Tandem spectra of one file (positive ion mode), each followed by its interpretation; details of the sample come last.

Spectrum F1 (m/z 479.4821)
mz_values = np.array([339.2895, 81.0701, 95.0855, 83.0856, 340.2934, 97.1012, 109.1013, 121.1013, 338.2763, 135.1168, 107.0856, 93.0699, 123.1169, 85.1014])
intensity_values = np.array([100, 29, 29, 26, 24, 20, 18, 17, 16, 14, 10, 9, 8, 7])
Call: Small ions: 109.1013 C8H13+, 107.0856 C8H11+, 97.1012 C7H13+, 95.0855 C7H11+, 93.0699 C7H9+, 85.1014 C6H13+, 83.0856 C6H11+, 81.0701 C6H9+. No confident formula. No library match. Elutes at 32 s.

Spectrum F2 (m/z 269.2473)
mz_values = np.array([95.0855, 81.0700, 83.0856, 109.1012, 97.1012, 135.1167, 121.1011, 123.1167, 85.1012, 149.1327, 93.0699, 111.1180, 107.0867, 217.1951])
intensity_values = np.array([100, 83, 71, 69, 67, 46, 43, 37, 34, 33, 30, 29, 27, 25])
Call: Ion C17H33O2+, likely [M+H]+ of C17H32O2; structure open. Elutes at 91 s.
Assigned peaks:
81.0700 = C6H9+ (loss of C11H24O2)
83.0856 = C6H11+ (loss of C11H22O2)
85.1012 = C6H13+ (loss of C11H20O2)
93.0699 = C7H9+ (loss of C10H24O2)
95.0855 = C7H11+ (loss of C10H22O2)
97.1012 = C7H13+ (loss of C10H20O2)
109.1012 = C8H13+ (loss of C9H20O2)
217.1951 = C16H25+ (loss of CH8O2)

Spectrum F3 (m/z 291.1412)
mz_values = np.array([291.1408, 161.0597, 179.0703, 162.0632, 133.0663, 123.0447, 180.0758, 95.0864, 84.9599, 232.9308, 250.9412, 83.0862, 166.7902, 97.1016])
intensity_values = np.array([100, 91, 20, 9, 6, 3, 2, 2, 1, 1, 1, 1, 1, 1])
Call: Ion formula probably C11H24NaO7+. Another ion of the same compound would help confirm this. Elutes at 122 s.

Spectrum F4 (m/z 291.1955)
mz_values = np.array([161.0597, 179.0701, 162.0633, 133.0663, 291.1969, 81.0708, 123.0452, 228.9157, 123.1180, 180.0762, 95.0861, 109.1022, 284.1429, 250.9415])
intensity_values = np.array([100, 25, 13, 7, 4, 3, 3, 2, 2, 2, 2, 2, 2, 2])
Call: Ion formula probably C18H27O3+. The call may need more than this one scan. Elutes at 143 s.
Assigned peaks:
161.0597 = C10H9O2+ (loss of C8H18O)
179.0701 = C10H11O3+ (loss of C8H16)
291.1969 = C18H27O3+ (precursor)

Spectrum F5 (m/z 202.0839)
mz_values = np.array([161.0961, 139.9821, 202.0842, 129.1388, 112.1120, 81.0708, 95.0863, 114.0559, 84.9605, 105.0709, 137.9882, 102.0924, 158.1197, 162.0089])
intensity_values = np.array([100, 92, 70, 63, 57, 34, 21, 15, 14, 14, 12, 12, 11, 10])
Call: Small ions: 114.0559 C5H8NO2+, 95.0863 C7H11+, 81.0708 C6H9+. No confident formula. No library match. Elutes at 149 s.

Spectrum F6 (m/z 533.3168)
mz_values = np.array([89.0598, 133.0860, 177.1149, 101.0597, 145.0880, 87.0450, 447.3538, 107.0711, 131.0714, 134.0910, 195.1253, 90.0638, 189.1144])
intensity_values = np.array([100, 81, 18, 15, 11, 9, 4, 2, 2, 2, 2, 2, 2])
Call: [M+H]+ of C23H48O13; a weak lead is OCCOCCOCCOCC(COCCOCCO)(COCCOCCO)COCCOCCO or something close to it. Elutes at 173 s.
Assigned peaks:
87.0450 = C4H7O2+
89.0598 = C4H9O2+
101.0597 = C5H9O2+
133.0860 = C6H13O3+

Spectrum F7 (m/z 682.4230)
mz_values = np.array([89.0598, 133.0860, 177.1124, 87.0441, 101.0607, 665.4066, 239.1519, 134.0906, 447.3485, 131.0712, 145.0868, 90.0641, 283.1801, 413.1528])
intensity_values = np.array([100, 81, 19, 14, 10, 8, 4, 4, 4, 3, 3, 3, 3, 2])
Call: Ion C29H64NO16+, likely [M+NH4]+ of C29H60O16; structure open. Elutes at 185 s.
Structure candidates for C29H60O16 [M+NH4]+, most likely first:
0.09 OCCOCCOCCOCCOCCOCCOCCOCC(O)COCCOCCOCCOCCOCCOCCO (in silico)
0.05 COC(O)COCCOCCOCCOCCOCCOCCOCCOCCOCCOCCOCCOCCOCCO
0.03 OCCOCCOCCOCCOCCOCCOCC(O)CC(O)COCCOCCOCCOCCOCCOCCO (in silico)
0.83 not listed
Assigned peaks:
87.0441 = C4H7O2+
89.0598 = C4H9O2+
101.0607 = C5H9O2+
133.0860 = C6H13O3+
177.1124 = C8H17O4+

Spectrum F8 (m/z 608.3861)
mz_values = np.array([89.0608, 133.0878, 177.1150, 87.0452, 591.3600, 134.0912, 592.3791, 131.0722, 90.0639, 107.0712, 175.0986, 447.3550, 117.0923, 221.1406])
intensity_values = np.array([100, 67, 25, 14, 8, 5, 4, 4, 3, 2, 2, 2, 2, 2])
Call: Ion formula probably C26H58NO14+. This scan alone may not settle the call. Elutes at 188 s.

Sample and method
Organisms in the study include: Homo sapiens, Propionibacterium acnes
Instrument: Q Exactive
Study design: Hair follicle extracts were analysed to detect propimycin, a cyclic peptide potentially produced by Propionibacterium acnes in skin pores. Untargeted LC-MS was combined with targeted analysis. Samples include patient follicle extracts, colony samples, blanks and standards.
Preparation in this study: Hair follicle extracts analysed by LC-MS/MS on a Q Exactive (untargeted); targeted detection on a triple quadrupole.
Material: hair follicle extract
Study: hair follicles propimycin detection
